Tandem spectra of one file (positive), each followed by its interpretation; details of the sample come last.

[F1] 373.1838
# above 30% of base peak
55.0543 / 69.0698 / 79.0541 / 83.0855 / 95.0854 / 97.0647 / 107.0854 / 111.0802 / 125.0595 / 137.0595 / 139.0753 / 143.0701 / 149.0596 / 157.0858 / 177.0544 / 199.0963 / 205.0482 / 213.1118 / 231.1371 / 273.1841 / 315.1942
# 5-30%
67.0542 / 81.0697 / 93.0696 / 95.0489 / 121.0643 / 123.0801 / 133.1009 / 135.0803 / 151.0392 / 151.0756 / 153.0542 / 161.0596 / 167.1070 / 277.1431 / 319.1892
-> Low-mass fragments fit 157.0858 C8H13O3+, 143.0701 C7H11O3+, 125.0595 C7H9O2+, 111.0802 C7H11O+, 97.0647 C6H9O+, 83.0855 C6H11+, 79.0541 C6H7+, 69.0698 C5H9+. Ranked ion formulas (unconfirmed): C18H29O8+ 0.12. RT 9.7 min.

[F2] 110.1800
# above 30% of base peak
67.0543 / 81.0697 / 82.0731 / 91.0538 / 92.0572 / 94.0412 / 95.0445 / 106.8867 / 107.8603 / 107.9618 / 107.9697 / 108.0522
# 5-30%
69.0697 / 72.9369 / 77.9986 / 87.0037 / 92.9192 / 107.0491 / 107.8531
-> Unknown. RT 9.7 min.

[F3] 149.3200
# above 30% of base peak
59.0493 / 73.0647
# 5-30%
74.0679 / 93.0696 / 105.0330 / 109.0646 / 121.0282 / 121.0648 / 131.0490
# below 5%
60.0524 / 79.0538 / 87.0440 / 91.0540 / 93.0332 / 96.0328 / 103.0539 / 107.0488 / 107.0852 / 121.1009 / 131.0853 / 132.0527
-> Unknown. RT 9.7 min.

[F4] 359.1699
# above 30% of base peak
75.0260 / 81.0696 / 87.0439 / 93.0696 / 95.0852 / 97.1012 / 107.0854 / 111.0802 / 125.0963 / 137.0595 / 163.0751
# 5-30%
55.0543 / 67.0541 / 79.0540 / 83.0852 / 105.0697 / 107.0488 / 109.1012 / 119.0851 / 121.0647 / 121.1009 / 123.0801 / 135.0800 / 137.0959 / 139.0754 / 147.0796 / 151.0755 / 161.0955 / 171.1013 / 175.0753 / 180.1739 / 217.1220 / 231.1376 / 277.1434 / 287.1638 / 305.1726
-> Low-mass fragments fit 125.0963 C8H13O+, 111.0802 C7H11O+, 107.0854 C8H11+, 97.1012 C7H13+, 95.0852 C7H11+, 93.0696 C7H9+, 87.0439 C4H7O2+, 81.0696 C6H9+. RT 9.7 min.

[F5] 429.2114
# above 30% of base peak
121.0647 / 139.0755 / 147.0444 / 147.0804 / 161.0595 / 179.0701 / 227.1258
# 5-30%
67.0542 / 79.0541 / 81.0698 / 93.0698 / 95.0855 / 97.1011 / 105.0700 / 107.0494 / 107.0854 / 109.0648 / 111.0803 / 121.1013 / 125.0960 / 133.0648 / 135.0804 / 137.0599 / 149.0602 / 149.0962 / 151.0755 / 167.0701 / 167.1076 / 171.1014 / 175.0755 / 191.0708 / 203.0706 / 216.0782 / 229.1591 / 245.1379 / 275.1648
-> Fragment formulas: 179.0701 C10H11O3+, 161.0595 C10H9O2+, 147.0804 C10H11O+, 139.0755 C8H11O2+. Ion formula probably C21H33O9+. RT 9.8 min.

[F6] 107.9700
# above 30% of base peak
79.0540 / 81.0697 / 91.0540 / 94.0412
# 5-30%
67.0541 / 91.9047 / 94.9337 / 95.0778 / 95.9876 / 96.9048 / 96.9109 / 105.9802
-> No annotation. RT 9.7 min.

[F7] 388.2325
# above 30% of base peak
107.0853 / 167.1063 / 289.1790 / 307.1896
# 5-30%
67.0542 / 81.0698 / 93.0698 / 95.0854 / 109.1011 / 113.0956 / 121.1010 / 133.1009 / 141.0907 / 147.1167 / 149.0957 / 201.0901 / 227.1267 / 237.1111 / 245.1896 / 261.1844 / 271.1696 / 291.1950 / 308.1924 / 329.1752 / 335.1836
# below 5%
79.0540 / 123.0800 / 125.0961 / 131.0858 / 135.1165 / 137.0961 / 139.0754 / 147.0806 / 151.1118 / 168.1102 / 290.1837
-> C19H34NO7+; most likely C19H30O7 as [M+NH4]+. No structure assigned. RT 9.8 min.

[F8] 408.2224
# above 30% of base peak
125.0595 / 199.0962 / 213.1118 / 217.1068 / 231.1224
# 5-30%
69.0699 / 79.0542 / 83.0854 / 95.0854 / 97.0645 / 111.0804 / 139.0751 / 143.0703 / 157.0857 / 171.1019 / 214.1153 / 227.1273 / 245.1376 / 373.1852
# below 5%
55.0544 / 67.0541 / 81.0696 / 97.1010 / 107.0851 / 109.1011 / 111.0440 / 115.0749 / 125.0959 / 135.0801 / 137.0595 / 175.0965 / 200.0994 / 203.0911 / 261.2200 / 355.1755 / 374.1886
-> Neutral losses: H2O + NH3 to 373.1852. Peaks explained: 217.1068 C10H17O5+, 213.1118 C11H17O4+. Ion formula probably C18H34NO9+. RT 9.7 min.

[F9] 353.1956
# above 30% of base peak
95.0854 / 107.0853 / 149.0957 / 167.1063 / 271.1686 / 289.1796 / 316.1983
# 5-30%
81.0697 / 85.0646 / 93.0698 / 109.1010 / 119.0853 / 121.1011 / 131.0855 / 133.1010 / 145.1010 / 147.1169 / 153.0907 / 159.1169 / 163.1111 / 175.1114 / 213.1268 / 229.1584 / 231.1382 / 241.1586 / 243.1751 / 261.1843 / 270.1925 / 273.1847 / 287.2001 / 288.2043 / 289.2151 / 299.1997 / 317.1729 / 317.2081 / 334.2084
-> Neutral losses: CH2O2 + H2O to 289.1796. Fragment formulas: 289.1796 C18H25O3+, 167.1063 C10H15O2+, 149.0957 C10H13O+, 107.0853 C8H11+. C19H29O6+; most likely C19H28O6 as [M+H]+. No structure assigned. RT 9.8 min.

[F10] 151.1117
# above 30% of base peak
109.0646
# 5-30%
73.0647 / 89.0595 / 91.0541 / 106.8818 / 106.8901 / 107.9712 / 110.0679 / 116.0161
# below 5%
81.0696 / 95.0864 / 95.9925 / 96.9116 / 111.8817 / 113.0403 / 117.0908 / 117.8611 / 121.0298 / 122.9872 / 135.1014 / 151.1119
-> Neutral losses: C3H6 to 109.0646, C6H6 to 73.0647. Ion formula probably C10H15O+. The call may need more than this one scan. RT 9.7 min.
Possible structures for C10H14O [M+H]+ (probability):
- 1s-(-)-Verbenone, CC1=CC(=O)C2CC1C2(C)C: 0.17
- 4-oxatetracyclo[6.3.0.02,5.03,7]undecane, C1CC2C3CC4OC3C4C2C1: 0.06
- Chrysanthenone, CC1=CCC2C(=O)C1C2(C)C: 0.04
- other: 0.73

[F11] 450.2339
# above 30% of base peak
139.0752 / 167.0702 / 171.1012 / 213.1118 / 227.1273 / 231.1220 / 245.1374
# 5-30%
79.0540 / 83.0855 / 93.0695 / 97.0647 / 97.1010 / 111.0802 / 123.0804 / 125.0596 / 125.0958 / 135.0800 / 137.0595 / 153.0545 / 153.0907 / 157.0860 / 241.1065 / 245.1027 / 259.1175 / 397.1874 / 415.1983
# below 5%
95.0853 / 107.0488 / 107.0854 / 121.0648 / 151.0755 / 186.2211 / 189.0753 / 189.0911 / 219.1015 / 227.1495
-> Ranked ion formulas (unconfirmed): C20H36NO10+ 0.57; C21H40NO5S2+ 0.12. Top candidate: [M+NH4]+ of C20H32O10. Under C20H36NO10+: main product ions: 231.1220 C11H19O5+, 227.1273 C12H19O4+, 213.1118 C11H17O4+, 139.0752 C8H11O2+. RT 9.7 min.

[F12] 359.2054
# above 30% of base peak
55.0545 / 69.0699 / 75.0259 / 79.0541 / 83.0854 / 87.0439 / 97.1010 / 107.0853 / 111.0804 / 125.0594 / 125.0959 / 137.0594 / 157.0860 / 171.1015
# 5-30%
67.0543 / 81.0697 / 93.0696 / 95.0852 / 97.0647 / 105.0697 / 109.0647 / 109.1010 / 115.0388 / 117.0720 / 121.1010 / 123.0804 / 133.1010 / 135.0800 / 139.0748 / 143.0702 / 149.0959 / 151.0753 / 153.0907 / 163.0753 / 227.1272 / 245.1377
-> Peaks explained: 125.0959 C8H13O+, 83.0854 C6H11+. Ion formula probably C18H31O7+. RT 9.7 min.

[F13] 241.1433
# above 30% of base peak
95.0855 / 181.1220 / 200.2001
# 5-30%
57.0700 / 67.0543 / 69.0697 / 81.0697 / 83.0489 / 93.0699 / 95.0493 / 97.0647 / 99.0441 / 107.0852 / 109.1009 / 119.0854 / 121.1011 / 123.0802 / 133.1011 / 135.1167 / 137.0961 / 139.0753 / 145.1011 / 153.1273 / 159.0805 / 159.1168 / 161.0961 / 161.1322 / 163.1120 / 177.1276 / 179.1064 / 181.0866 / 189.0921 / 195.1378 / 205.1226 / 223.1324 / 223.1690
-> Neutral losses: 2 H2O to 205.1226, CH2O2 to 195.1378, C2H4O2 to 181.1220, C6H10O4 to 95.0855. Main product ions: 195.1378 C12H19O2+, 181.1220 C11H17O2+, 107.0852 C8H11+, 95.0855 C7H11+, 93.0699 C7H9+, 81.0697 C6H9+. C13H21O4+; most likely C13H20O4 as [M+H]+. No structure assigned. RT 9.8 min.

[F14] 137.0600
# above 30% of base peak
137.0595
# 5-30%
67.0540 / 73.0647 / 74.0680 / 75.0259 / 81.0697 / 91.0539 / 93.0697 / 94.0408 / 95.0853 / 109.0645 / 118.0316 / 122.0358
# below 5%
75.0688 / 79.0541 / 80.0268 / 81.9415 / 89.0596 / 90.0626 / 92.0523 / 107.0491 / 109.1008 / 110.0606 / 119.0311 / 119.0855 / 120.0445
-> Neutral losses: CO to 109.0645, CO2 to 93.0697, CH2O2 to 91.0539. Peaks explained: 93.0697 C7H9+, 91.0539 C7H7+, 81.0697 C6H9+, 67.0540 C5H7+. Composition C8H9O2+; not identified further. RT 9.7 min.

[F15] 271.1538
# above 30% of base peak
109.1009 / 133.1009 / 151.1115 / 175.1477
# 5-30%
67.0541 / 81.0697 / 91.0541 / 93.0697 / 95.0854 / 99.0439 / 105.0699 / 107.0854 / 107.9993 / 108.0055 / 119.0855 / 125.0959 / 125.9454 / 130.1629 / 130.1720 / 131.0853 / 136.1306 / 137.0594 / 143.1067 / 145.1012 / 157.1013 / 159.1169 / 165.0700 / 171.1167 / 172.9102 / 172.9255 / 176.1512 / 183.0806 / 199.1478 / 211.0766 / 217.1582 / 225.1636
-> Neutral losses: C6H10O5 to 109.1009. Peaks explained: 175.1477 C13H19+, 133.1009 C10H13+, 109.1009 C8H13+. C14H23O5+; most likely C14H22O5 as [M+H]+. No structure assigned. RT 9.8 min.

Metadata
The study covers: Bacteria, Fungi
Instrument: Q Exactive Plus
Study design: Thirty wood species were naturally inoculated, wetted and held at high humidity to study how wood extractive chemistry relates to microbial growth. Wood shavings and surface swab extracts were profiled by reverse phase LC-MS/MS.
This injection: extract: 50% methanol soak; method: reverse phase LC-MS/MS, Q Exactive Plus; material: wood shavings extract
Study: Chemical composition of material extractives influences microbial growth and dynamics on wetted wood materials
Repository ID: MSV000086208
